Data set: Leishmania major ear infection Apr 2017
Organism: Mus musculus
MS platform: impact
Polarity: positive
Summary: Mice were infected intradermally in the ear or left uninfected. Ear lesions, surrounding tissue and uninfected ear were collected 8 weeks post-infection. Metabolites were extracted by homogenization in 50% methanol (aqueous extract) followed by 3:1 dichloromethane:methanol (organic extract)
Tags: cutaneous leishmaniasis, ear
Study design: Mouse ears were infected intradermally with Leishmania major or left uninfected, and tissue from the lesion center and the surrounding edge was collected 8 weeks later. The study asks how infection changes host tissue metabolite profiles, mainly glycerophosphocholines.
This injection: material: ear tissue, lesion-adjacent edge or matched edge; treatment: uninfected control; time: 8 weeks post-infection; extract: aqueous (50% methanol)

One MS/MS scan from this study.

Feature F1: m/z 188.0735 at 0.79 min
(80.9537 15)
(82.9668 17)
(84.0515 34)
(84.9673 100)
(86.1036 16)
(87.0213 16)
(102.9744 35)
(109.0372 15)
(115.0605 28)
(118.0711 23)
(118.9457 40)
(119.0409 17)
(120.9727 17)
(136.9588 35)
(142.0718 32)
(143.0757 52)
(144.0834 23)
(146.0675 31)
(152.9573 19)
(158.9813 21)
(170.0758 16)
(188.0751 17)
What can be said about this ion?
Tentative composition C8H14NO2S+. The call may need more than this one scan. Much of the strong signal is not assigned to this ion.
